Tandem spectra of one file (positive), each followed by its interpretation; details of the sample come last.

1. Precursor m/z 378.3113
strong (>30%): 305.2956 [C20H37N2+] 378.3114 [precursor] 332.3070 [C21H38N3+]
medium (5-30%): 334.3195 [C21H40N3+] 95.0599 [C5H7N2+] 334.2822 109.0639 [C7H9O+] 175.1210 122.0704 [C6H8N3+] 131.0631
Annotation: C22H40N3O2+; most likely C22H39N3O2 as [M+H]+. No structure assigned. A better scan would help confirm this. (p = 0.78). Eluted at 3.0 min.
Candidates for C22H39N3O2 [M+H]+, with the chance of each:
  CCCCCCCCCCCCCCCC1NC(C(=O)O)Cc2[nH]cnc21 (in silico) (0.14)
  none of these (0.86)

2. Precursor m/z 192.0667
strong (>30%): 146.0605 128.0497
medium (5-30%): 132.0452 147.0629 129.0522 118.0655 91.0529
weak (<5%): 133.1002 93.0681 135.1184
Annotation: Losses from the precursor: CH2O2 to 146.0605, C2H4O2 to 132.0452, CH2O2 + H2O to 128.0497. By mass alone: 128.0497 C9H6N+, 118.0655 C8H8N+. Eluted at 1.9 min.

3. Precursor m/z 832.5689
strong (>30%): 299.2586 [C18H35O3+] 440.2767 437.1969 [C26H29O6+] 300.2661
medium (5-30%): 184.0739 [C5H15NO4P+] 422.2640 [C20H41NO6P+] 438.1921 440.2098 443.3228 441.2822
Annotation: Tentative composition C44H83NO11P+. (p = 0.57). Eluted at 3.3 min.

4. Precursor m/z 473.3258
strong (>30%): 187.1493 177.1646 [C13H21+] 189.1643 [C14H21+] 173.1321 [C13H17+] 133.1021 [C10H13+] 203.1788 [C15H23+] 409.3092 [C28H41O2+] 121.1022 175.1480 [C13H19+] 161.1332 [C12H17+]
Annotation: C29H45O5+; most likely C29H44O5 as [M+H]+. No structure assigned. Likely class: Prenol lipids. (p = 0.95). Eluted at 3.2 min.

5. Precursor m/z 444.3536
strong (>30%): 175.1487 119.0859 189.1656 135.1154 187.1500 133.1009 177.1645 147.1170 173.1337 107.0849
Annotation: The ion is C29H47O3+. The selected precursor is its M+1 isotope peak. Eluted at 3.8 min.

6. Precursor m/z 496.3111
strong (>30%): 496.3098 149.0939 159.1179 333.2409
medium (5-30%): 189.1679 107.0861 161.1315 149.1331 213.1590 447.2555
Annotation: By mass alone: 149.1331 C11H17+, 107.0861 C8H11+. Eluted at 2.8 min.

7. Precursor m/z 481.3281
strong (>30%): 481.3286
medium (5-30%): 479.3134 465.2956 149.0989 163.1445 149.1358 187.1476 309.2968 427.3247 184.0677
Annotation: The ion is C29H46NaO4+. Another ion of the same compound would help confirm this. Eluted at 3.4 min.

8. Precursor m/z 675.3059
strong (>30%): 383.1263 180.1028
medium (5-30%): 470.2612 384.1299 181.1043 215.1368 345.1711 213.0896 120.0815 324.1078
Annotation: By mass alone: 120.0815 C8H10N+. Eluted at 2.2 min.

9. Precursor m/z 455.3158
strong (>30%): 159.1182 175.1483 [C13H19+] 133.1020 [C10H13+] 173.1331 [C13H17+] 185.1324 [C14H17+] 187.1490 [C14H19+] 145.1014 [C11H13+] 119.0854 [C9H11+] 171.1171 [C13H15+] 147.1177 [C11H15+]
Annotation: The ion is C29H43O4+. (p = 1.00). Eluted at 2.9 min.

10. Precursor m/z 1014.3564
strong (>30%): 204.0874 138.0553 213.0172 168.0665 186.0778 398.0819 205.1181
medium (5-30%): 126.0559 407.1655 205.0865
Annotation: By mass alone: 138.0553 C7H8NO2+, 126.0559 C6H8NO2+. Eluted at 1.6 min.

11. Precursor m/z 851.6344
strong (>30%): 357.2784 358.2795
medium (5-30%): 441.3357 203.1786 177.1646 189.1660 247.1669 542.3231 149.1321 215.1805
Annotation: By mass alone: 149.1321 C11H17+. Eluted at 3.4 min.

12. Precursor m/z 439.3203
strong (>30%): 266.2833 201.1640 [C15H21+] 133.1012 [C10H13+] 147.1164 [C11H15+] 177.1662 107.0863 [C8H11+] 159.1163 [C12H15+] 95.0854 [C7H11+] 199.1485 [C15H19+] 173.1333 [C13H17+]
Annotation: Tentative composition C29H43O3+. A better scan would help confirm this. (p = 0.88). Eluted at 3.7 min.

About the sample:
Organism or sample type: Mus musculus
Instrument: impact
Sample: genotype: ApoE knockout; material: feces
Study: ApoE-Knockout Mice Hypoxia Antibiotics
Repository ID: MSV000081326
